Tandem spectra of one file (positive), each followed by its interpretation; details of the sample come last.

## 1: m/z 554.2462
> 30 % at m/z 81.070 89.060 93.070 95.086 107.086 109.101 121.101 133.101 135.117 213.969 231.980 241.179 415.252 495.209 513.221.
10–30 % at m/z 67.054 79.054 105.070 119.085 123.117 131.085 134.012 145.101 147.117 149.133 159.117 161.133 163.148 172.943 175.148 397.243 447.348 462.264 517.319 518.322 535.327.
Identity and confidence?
Fragments with one fitting formula: 163.148 C12H19+, 161.133 C12H17+, 159.117 C12H15+, 149.133 C11H17+, 147.117 C11H15+, 145.101 C11H13+, 135.117 C10H15+, 131.085 C10H11+, 123.117 C9H15+, 119.085 C9H11+, 109.101 C8H13+, 107.086 C8H11+, 105.070 C8H9+, 95.086 C7H11+, 93.070 C7H9+, 89.060 C4H9O2+, 81.070 C6H9+, 79.054 C6H7+, 67.054 C5H7+. Eluted at 306 s.

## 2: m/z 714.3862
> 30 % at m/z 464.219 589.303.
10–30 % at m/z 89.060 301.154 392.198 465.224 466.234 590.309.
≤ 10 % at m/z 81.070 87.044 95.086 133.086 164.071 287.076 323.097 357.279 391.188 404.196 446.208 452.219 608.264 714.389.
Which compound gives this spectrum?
Fragments with one fitting formula: 95.086 C7H11+, 89.060 C4H9O2+, 87.044 C4H7O2+, 81.070 C6H9+. Eluted at 302 s.

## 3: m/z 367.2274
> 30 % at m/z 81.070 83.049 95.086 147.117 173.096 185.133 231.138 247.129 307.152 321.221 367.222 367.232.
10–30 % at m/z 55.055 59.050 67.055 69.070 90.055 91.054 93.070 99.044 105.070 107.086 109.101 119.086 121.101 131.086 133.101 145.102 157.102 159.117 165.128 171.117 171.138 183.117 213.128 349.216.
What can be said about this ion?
Tentative composition C24H31O3+. Eluted at 301 s.
Assigned peaks: 55.055 C4H7+ | 59.050 C3H7O+ | 67.055 C5H7+ | 69.070 C5H9+ | 81.070 C6H9+ | 83.049 C5H7O+ | 91.054 C7H7+ | 93.070 C7H9+ | 95.086 C7H11+ | 99.044 C5H7O2+ | 105.070 C8H9+ | 107.086 C8H11+ | 109.101 C8H13+ | 119.086 C9H11+ | 131.086 C10H11+ | 145.102 C11H13+ | 147.117 C11H15+ | 157.102 C12H13+ | 159.117 C12H15+ | 165.128 C11H17O+ | 171.117 C13H15+ loss of C11H16O3 | 171.138 C10H19O2+ loss of C14H12O | 173.096 C12H13O+ loss of C12H18O2 | 183.117 C14H15+ loss of C10H16O3 | 185.133 C14H17+ loss of C10H14O3 | 213.128 C15H17O+ loss of C9H14O2 | 231.138 C15H19O2+ loss of C9H12O | 321.221 C23H29O+ loss of CH2O2 | 349.216 C24H29O2+ loss of H2O

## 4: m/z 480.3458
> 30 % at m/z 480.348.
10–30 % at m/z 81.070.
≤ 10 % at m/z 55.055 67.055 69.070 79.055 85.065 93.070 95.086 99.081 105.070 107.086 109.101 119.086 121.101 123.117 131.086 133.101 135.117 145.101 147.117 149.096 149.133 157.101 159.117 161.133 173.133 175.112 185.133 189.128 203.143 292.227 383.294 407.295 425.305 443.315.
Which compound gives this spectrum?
Tentative composition C31H46NO3+. A better scan would help confirm this. Eluted at 304 s.
Assigned peaks: 55.055 C4H7+ | 67.055 C5H7+ | 69.070 C5H9+ | 79.055 C6H7+ | 81.070 C6H9+ | 85.065 C5H9O+ | 93.070 C7H9+ | 95.086 C7H11+ | 99.081 C6H11O+ | 105.070 C8H9+ | 107.086 C8H11+ | 109.101 C8H13+ | 119.086 C9H11+ | 123.117 C9H15+ | 131.086 C10H11+ | 135.117 C10H15+ | 145.101 C11H13+ | 147.117 C11H15+ | 149.096 C10H13O+ | 149.133 C11H17+ | 157.101 C12H13+ | 159.117 C12H15+ | 161.133 C12H17+ | 173.133 C13H17+ | 175.112 C12H15O+ | 185.133 C14H17+ | 189.128 C13H17O+ | 203.143 C14H19O+ | 292.227 C18H30NO2+ loss of C13H16O | 383.294 C26H39O2+ loss of C5H7NO | 407.295 C28H39O2+ loss of C3H7NO | 425.305 C28H41O3+ loss of C3H5N | 480.348 C31H46NO3+ (precursor)

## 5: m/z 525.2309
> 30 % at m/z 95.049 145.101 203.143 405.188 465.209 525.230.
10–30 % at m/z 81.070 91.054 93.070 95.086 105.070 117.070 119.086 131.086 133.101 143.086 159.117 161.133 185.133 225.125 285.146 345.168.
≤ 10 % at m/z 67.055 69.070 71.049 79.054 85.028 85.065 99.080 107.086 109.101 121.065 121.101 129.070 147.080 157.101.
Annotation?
Likely formula C24H38O11 ([M+Na]+, ion C24H38NaO11+). Eluted at 303 s.
Assigned peaks: 67.055 C5H7+ | 69.070 C5H9+ | 71.049 C4H7O+ | 79.054 C6H7+ | 81.070 C6H9+ | 85.028 C4H5O2+ | 85.065 C5H9O+ | 91.054 C7H7+ | 93.070 C7H9+ | 95.049 C6H7O+ | 95.086 C7H11+ | 99.080 C6H11O+ | 105.070 C8H9+ | 107.086 C8H11+ | 109.101 C8H13+ | 117.070 C9H9+ | 119.086 C9H11+ | 121.065 C8H9O+ | 129.070 C10H9+ | 131.086 C10H11+ | 143.086 C11H11+ | 145.101 C11H13+ | 147.080 C10H11O+ | 157.101 C12H13+ | 159.117 C12H15+ | 161.133 C12H17+ | 185.133 C14H17+ | 203.143 C14H19O+ | 225.125 C14H18NaO+ | 285.146 C16H22NaO3+ | 345.168 C18H26NaO5+ loss of C6H12O6 | 405.188 C20H30NaO7+ loss of C4H8O4 | 465.209 C22H34NaO9+ loss of C2H4O2 | 525.230 C24H38NaO11+ (precursor)

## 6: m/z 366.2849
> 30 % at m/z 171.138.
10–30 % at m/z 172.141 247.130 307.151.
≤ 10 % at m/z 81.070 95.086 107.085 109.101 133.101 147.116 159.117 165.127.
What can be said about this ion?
Likely 2-[2-[2-(2-ethoxyethoxy)ethoxy]ethoxy]ethyl octanoate, CCCCCCCC(=O)OCCOCCOCCOCCOCC (C18H36O6, [M+NH4]+). Eluted at 305 s.
Possible structures for C18H36O6 [M+NH4]+ (probability): 0.72 2-[2-[2-(2-ethoxyethoxy)ethoxy]ethoxy]ethyl octanoate, CCCCCCCC(=O)OCCOCCOCCOCCOCC | 0.28 not listed
Assigned peaks: 81.070 C6H9+ | 95.086 C7H11+ | 107.085 C8H11+ | 109.101 C8H13+ | 147.116 C11H15+ | 159.117 C12H15+ | 165.127 C11H17O+ | 171.138 C10H19O2+ (piece *CCOC(=O)CCCCCCC)

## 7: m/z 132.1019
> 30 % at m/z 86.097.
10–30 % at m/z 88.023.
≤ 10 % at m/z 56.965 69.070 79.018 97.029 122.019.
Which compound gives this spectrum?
Tentatively Leucine, CC(C)CC(N)C(=O)O or a related isomer (C6H13NO2, [M+H]+). Eluted at 301 s.
Possible structures for C6H13NO2 [M+H]+ (probability): 0.50 Leucine, CC(C)CC(N)C(=O)O | 0.08 Isoleucine, CCC(C)C(N)C(=O)O | 0.03 Norleucine, CCCCC(N)C(=O)O | 0.39 not listed
Assigned peaks: 69.070 C5H9+ loss of CH5NO2 | 86.097 C5H12N+ loss of CH2O2

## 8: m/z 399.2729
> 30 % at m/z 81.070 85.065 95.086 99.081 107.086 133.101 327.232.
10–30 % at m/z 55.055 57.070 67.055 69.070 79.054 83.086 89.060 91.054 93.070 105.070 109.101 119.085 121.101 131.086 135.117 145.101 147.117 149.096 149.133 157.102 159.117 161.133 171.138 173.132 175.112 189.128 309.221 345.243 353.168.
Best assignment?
Likely formula C22H38O6 ([M+H]+, ion C22H39O6+). Eluted at 300 s.
Assigned peaks: 55.055 C4H7+ | 57.070 C4H9+ | 67.055 C5H7+ | 69.070 C5H9+ | 79.054 C6H7+ | 81.070 C6H9+ | 83.086 C6H11+ | 85.065 C5H9O+ | 91.054 C7H7+ | 93.070 C7H9+ | 95.086 C7H11+ | 99.081 C6H11O+ | 105.070 C8H9+ | 107.086 C8H11+ | 109.101 C8H13+ | 119.085 C9H11+ | 131.086 C10H11+ | 135.117 C10H15+ | 145.101 C11H13+ | 147.117 C11H15+ | 149.096 C10H13O+ | 149.133 C11H17+ | 157.102 C12H13+ | 159.117 C12H15+ | 161.133 C12H17+ | 171.138 C10H19O2+ | 173.132 C13H17+ | 175.112 C12H15O+ | 189.128 C13H17O+ | 309.221 C22H29O+ loss of H10O5 | 327.232 C22H31O2+ loss of H8O4 | 345.243 C22H33O3+ loss of 3 H2O

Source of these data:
Organism: Homo sapiens
Instrument: Q Exactive
Study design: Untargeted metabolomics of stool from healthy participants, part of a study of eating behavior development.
Clinical group: healthy
Method: C18 RP-UHPLC, Q Exactive, positive mode
Material: stool
Extract: ethanol-water (9:1)
Project: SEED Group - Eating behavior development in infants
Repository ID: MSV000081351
